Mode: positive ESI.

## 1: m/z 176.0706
130.0653 | 100.0 [C9H8N+ (CH2O2 lost)] / 158.0603 | 42.7 [C10H8NO+ (H2O lost)] / 131.0684 | 10.6 / 176.0710 | 8.0 [C10H10NO2+ (precursor)] / 131.0020 | 4.5 / 82.9807 | 4.4 / 125.0194 | 4.3
Annotation: Ion formula probably C10H10NO2+. This spectrum alone may not be enough to confirm it. It comes off at 4.2 min.

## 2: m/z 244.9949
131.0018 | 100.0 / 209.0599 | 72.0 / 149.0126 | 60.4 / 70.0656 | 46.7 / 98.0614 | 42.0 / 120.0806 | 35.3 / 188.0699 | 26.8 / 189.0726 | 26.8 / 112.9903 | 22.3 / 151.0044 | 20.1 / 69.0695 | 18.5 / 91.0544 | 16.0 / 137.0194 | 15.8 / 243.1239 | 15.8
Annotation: No confident formula. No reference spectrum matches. It comes off at 3.4 min.

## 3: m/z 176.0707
130.0654 | 100.0 [C9H8N+ (CH2O2 lost)] / 158.0604 | 46.1 [C10H8NO+ (H2O lost)] / 131.0688 | 10.3 / 176.0718 | 7.1 [C10H10NO2+ (precursor)] / 159.0627 | 6.1 / 131.0017 | 5.8 / 125.0197 | 5.5 / 56.9649 | 4.9 / 107.0087 | 4.9
Annotation: The ion is C10H10NO2+. This scan alone may not settle the call. It comes off at 4.2 min.

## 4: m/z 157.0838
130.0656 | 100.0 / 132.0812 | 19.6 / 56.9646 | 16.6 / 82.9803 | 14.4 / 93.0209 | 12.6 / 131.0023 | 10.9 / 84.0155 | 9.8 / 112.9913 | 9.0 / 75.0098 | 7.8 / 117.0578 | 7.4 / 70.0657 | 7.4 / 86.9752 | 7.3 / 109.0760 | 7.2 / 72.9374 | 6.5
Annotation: Ion formula probably C6H14NaO3+. This spectrum alone may not be enough to confirm it. Much of the strong signal is not assigned to this ion. It comes off at 4.2 min.

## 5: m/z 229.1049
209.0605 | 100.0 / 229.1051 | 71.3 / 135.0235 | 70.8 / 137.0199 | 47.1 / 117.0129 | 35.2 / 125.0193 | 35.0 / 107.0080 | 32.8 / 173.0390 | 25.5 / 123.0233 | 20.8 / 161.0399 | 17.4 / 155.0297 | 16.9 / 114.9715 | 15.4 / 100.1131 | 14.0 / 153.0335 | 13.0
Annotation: Reads as inorganic or metal-containing ion. This scan alone may not settle the call. It comes off at 4.0 min.

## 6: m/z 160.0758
160.0762 | 100.0 [C10H10NO+ (precursor)] / 130.0655 | 76.9 [C9H8N+ (CH2O lost)] / 132.0811 | 69.9 [C9H10N+ (CO lost)] / 115.0548 | 21.1 [C9H7+ (CH3NO lost)] / 117.0578 | 16.4 [C8H7N+•] / 131.0708 | 13.9 / 142.0656 | 10.6 [C10H8N+ (H2O lost)] / 143.0735 | 10.2 [C10H9N+•] / 112.9914 | 9.4 / 82.9804 | 8.4 / 118.0648 | 8.3 [C8H8N+ (C2H2O lost)] / 133.0843 | 6.9 / 93.0206 | 5.7 / 131.0023 | 5.4
Annotation: [M+H]+ of C10H9NO; a weak lead is quinolin-4-ylmethanol, OCc1ccnc2ccccc12 or something close to it. It comes off at 3.9 min.
Chance of each structure for C10H9NO [M+H]+: quinolin-4-ylmethanol, OCc1ccnc2ccccc12: 43%; other: 57%

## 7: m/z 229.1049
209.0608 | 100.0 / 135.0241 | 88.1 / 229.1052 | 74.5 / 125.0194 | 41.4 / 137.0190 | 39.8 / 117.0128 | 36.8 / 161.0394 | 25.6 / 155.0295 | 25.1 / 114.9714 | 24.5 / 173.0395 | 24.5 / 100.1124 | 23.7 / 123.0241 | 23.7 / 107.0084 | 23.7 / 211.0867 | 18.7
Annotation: Reads as inorganic or metal-containing ion. This scan alone may not settle the call. It comes off at 4.0 min.

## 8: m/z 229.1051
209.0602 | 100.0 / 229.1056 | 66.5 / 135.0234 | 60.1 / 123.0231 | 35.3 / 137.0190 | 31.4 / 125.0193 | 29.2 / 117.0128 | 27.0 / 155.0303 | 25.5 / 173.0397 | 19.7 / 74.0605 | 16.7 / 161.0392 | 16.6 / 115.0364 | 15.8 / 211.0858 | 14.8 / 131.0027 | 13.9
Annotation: Reads as inorganic or metal-containing ion. This scan alone may not settle the call. It comes off at 4.1 min.

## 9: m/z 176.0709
130.0655 | 100.0 [C9H8N+ (CH2O2 lost)] / 158.0603 | 43.8 [C10H8NO+ (H2O lost)] / 131.0688 | 11.2 / 159.0638 | 6.7 / 176.0704 | 6.0 [C10H10NO2+ (precursor)] / 56.9649 | 4.9
Annotation: Likely formula C10H9NO2 ([M+H]+, ion C10H10NO2+). This scan alone may not settle the call. It comes off at 4.2 min.

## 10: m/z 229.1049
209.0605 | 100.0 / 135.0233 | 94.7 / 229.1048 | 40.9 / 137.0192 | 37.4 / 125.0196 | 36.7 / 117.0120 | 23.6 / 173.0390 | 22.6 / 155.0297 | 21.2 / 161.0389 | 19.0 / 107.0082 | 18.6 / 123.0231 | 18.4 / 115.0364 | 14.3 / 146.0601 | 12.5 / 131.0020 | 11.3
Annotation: Reads as inorganic or metal-containing ion. This scan alone may not settle the call. It comes off at 4.1 min.

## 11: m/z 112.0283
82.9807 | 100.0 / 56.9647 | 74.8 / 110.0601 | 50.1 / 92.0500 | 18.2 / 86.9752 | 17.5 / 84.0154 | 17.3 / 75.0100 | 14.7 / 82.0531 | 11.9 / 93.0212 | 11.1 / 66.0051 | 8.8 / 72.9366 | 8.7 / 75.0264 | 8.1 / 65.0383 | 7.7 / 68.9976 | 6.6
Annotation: No confident formula. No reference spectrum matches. It comes off at 3.9 min.

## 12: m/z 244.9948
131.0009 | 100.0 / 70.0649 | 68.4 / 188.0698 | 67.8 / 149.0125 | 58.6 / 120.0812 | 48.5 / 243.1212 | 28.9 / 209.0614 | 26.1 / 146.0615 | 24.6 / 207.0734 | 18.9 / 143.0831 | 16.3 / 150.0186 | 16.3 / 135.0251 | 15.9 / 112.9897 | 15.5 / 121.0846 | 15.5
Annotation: No confident formula. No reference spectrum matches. It comes off at 3.4 min.

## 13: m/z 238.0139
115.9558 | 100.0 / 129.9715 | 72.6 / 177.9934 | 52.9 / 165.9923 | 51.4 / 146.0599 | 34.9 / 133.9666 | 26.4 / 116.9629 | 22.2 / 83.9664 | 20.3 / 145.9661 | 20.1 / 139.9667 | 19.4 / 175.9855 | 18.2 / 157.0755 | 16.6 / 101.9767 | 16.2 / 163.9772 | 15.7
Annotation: Reads as inorganic or metal-containing ion. It comes off at 3.4 min.

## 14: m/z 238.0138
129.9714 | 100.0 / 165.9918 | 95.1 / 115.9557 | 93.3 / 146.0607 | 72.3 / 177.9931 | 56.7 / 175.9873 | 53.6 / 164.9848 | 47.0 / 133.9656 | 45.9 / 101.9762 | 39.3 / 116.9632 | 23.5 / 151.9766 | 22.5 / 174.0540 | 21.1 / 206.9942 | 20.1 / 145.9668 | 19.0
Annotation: Reads as inorganic or metal-containing ion. It comes off at 3.4 min.

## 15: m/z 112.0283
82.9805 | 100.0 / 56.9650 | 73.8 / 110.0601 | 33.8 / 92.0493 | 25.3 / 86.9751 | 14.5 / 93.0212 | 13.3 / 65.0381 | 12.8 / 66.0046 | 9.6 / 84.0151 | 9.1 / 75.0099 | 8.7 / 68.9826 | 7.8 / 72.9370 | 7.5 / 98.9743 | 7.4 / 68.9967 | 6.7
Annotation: No confident formula. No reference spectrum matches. It comes off at 3.9 min.

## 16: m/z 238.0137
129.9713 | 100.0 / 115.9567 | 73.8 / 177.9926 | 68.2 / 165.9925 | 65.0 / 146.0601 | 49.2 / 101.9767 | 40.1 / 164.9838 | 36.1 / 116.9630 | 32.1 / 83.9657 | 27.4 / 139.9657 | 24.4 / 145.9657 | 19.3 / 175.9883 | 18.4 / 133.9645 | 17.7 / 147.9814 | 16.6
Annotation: Reads as inorganic or metal-containing ion. It comes off at 3.4 min.

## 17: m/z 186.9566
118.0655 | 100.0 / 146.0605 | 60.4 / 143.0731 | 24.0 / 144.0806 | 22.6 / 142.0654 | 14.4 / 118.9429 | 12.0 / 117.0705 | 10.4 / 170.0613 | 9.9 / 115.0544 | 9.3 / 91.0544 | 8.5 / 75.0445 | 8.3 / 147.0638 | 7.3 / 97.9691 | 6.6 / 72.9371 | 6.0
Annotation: Reads as iron adduct ion (FeC4H5NO4+). This scan alone may not settle the call. It comes off at 3.6 min.

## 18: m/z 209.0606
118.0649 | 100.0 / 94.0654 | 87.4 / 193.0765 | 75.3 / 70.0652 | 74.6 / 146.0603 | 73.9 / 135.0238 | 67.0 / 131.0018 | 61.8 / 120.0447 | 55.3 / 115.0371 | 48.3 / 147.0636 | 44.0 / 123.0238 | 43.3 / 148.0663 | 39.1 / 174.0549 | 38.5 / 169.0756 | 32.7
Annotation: Fragments with one fitting formula: 118.0649 C8H8N+, 94.0654 C6H8N+, 70.0652 C4H8N+. Often a marker: 70.0652 (proline immonium); isomers are possible. No confident formula. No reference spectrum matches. It comes off at 3.9 min.

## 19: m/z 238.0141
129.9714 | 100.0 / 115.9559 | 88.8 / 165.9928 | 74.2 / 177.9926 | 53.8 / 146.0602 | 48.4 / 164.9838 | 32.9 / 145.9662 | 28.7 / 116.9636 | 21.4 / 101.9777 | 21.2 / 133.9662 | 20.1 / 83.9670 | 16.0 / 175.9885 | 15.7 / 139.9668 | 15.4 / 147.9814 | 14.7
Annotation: Reads as inorganic or metal-containing ion. It comes off at 3.4 min.

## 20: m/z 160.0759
160.0759 | 100.0 [C10H10NO+ (precursor)] / 130.0653 | 91.8 [C9H8N+ (CH2O lost)] / 132.0811 | 87.5 [C9H10N+ (CO lost)] / 115.0547 | 27.8 [C9H7+ (CH3NO lost)] / 117.0577 | 20.8 [C8H7N+•] / 82.9806 | 17.8 / 142.0650 | 16.3 [C10H8N+ (H2O lost)] / 133.0847 | 15.0 / 131.0710 | 14.1 / 118.0646 | 13.3 [C8H8N+ (C2H2O lost)] / 112.9906 | 13.2 / 143.0731 | 13.0 [C10H9N+•] / 131.0023 | 12.3 / 105.0448 | 10.6
Annotation: [M+H]+ of C10H9NO; a weak lead is quinolin-4-ylmethanol, OCc1ccnc2ccccc12 or something close to it. It comes off at 3.9 min.
Chance of each structure for C10H9NO [M+H]+: quinolin-4-ylmethanol, OCc1ccnc2ccccc12: 42%; other: 58%

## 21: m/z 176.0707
130.0654 | 100.0 [C9H8N+ (CH2O2 lost)] / 158.0604 | 46.7 [C10H8NO+ (H2O lost)] / 176.0708 | 11.4 [C10H10NO2+ (precursor)] / 131.0686 | 10.6 / 125.0190 | 6.9 / 56.9649 | 5.5 / 131.0012 | 5.3 / 98.9764 | 5.2 / 107.0086 | 4.5 / 159.0644 | 4.3
Annotation: Likely formula C10H9NO2 ([M+H]+, ion C10H10NO2+). This scan alone may not settle the call. It comes off at 4.1 min.

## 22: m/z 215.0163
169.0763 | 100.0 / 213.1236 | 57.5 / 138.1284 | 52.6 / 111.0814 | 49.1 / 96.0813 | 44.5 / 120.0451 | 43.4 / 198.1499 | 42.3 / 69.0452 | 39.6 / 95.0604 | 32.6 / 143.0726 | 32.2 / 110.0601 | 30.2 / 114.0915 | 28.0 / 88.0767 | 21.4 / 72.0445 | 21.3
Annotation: The ion is C6H8NaO7+. Another ion of the same compound would help confirm this. Much of the strong signal is not assigned to this ion. It comes off at 3.6 min.

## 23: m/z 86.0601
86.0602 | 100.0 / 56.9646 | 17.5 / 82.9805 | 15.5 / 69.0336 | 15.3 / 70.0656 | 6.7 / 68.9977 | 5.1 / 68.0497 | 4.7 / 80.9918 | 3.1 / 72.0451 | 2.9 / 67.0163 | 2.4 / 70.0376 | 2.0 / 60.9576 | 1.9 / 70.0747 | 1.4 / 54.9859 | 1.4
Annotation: Likely formula C4H7NO ([M+H]+, ion C4H8NO+). It comes off at 3.8 min.

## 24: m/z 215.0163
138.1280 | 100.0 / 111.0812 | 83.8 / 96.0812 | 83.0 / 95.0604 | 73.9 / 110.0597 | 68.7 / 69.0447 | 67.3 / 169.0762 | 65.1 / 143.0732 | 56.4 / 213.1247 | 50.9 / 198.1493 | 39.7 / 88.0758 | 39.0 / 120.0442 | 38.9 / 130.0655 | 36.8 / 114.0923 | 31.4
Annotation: No confident formula. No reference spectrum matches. It comes off at 3.7 min.

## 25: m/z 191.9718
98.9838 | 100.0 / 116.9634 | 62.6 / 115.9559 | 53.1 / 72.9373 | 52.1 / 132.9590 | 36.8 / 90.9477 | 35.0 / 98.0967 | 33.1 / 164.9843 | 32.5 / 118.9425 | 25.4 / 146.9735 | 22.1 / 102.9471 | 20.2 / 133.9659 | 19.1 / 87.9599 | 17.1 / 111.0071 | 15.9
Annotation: Reads as inorganic or metal-containing ion. It comes off at 3.5 min.

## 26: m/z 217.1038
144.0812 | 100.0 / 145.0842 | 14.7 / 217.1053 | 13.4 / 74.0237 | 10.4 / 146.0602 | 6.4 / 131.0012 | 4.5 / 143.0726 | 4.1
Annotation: No confident formula. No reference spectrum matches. It comes off at 4.2 min.

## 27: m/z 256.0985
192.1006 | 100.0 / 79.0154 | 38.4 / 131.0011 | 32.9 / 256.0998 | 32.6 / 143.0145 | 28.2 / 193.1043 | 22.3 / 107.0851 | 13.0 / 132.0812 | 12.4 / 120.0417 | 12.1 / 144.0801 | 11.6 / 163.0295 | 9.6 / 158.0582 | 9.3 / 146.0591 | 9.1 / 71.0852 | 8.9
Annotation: Fragments with one fitting formula: 132.0812 C9H10N+, 107.0851 C8H11+, 71.0852 C5H11+. No confident formula. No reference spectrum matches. It comes off at 4.2 min.

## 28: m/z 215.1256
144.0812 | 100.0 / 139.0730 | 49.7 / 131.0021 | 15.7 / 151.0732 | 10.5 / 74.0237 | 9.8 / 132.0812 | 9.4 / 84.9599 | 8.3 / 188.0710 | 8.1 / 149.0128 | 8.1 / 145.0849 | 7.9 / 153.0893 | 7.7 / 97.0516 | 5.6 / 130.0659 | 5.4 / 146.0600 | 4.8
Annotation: Ion formula probably C7H15N6O2+. This spectrum alone may not be enough to confirm it. Much of the strong signal is not assigned to this ion. It comes off at 4.1 min.

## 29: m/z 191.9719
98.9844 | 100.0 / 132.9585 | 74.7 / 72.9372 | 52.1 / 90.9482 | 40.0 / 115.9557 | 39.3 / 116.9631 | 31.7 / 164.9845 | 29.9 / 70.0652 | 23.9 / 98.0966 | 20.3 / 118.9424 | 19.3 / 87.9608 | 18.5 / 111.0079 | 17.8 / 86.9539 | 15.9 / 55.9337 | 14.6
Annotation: Reads as inorganic or metal-containing ion. It comes off at 3.5 min.

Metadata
Acquired on: maXis
Study design: Paired omics dataset of Pseudomonas, Streptomyces and Nocardia strains grown in different media, with medium controls and blanks. Metabolites were profiled by LC-MS for molecular networking.
Preparation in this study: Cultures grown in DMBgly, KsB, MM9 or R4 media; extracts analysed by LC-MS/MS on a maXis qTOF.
Medium: DMBgly
Run type: medium control
Study: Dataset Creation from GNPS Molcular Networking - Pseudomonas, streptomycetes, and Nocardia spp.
